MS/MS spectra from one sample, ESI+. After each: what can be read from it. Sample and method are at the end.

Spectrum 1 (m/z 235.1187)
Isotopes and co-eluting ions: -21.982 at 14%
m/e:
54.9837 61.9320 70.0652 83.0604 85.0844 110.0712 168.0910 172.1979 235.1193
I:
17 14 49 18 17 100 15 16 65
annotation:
- - [C4H8N+ pyrrolinium (proline/pyrrolidine immonium)] [C4H7N2+] - [C5H8N3+ histidine immonium] - - [C11H15N4O2+ (precursor)]
[M+H]+ of C11H14N4O2, probably Cyclo(his-pro), O=C1C(Cc2cnc[nH]2)N=C(O)C2CCCN12. Retention 939 s. Collision energy 50.
Chance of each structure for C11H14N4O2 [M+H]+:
0.80 Cyclo(his-pro), O=C1C(Cc2cnc[nH]2)N=C(O)C2CCCN12
0.20 other

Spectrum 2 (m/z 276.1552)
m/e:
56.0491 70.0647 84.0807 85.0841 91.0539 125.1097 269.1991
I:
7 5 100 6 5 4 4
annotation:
[C3H6N+] [C4H8N+] [C5H10N+] - [C7H7+] - -
Tentatively lysylglutamic acid, NCCCCC(N)C(=O)NC(CCC(=O)O)C(=O)O or a related isomer (C11H21N3O5, [M+H]+). Retention 939 s. Collision energy 50.
Chance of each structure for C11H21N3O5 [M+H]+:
0.52 lysylglutamic acid, NCCCCC(N)C(=O)NC(CCC(=O)O)C(=O)O
0.03 gamma-Glutamyllysine, NCCCCC(NC(=O)CCC(N)C(=O)O)C(=O)O
0.45 other

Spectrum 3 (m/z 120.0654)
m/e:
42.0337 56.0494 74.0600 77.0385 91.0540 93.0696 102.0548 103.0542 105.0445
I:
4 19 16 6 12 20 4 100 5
Composition C4H10NO3+; not identified further. The spectrum may be mixed. Retention 940 s. Collision energy 50.

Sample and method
Sample origin: Escherichia coli
MS platform: Thermo Orbitrap Exploris 240
Dose: 4x MIC
Strain: clinical isolate
Material: culture supernatant
Time: 4 h
Data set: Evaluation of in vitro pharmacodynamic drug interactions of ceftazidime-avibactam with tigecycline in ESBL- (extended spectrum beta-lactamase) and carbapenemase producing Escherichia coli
